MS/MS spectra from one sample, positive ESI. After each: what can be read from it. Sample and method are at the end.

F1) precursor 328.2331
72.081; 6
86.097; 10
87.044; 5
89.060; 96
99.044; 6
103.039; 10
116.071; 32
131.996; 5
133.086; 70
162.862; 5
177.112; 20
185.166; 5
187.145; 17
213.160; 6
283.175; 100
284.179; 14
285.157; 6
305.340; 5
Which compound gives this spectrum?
Losses from the precursor: C2H7N to 283.175. Best ion formula, uncertain: C14H34NO7+. RT = 2.0 min

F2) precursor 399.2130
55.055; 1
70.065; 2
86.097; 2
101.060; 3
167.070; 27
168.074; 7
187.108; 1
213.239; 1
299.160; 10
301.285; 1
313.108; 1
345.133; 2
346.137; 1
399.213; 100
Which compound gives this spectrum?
Small ions: 101.060 C5H9O2+, 86.097 C5H12N+, 70.065 C4H8N+. Candidate ion formulas, none certain: C19H31N2O7+, score 0.47. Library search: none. RT = 2.0 min

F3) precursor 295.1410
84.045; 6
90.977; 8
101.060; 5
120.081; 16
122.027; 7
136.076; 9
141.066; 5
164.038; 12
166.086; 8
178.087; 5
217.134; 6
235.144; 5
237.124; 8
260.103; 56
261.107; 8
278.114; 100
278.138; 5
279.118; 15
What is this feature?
Losses from the precursor: NH3 to 278.114, H2O + NH3 to 260.103. Ion C13H19N4O4+, likely [M+NH4]+ of C13H15N3O4; structure open. This scan alone may not settle the call. RT = 1.9 min

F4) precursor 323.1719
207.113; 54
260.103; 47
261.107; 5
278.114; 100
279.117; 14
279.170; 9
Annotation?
Losses from the precursor: C2H7N to 278.114. Candidate ion formulas, none certain: C15H23N4O4+, score 0.27. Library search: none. RT = 1.9 min

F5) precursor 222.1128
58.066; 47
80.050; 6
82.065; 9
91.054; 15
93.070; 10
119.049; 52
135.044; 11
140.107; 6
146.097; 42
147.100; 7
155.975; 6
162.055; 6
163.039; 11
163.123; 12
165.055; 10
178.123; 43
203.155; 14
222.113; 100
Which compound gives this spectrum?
Losses from the precursor: CO2 to 178.123, C3H9N to 163.039, C5H7NO3 to 93.070. Best ion formula, uncertain: C12H16NO3+. RT = 2.0 min

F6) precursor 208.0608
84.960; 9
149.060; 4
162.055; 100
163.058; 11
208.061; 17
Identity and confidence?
Losses from the precursor: CH2O2 to 162.055. Ion C10H10NO4+, likely [M+H]+ of C10H9NO4; structure open. RT = 2.0 min

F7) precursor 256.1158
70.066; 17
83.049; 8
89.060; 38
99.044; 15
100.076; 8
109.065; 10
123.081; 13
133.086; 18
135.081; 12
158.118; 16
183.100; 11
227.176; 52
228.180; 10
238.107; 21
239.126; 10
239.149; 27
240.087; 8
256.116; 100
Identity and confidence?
Best ion formula, uncertain: C10H19NNaO5+. This scan alone may not settle the call. RT = 1.9 min

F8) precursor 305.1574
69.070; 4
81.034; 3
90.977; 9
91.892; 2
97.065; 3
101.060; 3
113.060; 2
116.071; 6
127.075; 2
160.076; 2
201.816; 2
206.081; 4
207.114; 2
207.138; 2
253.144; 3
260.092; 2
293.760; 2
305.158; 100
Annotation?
Ion formula C12H26NaO7+; adduct and structure open. Another ion of the same compound would help confirm this. RT = 2.0 min

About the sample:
Sample origin: Homo sapiens
MS platform: Q Exactive
Study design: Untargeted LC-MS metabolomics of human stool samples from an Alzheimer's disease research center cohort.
Material: stool
Data set: U19 Stanford ADRC Samples
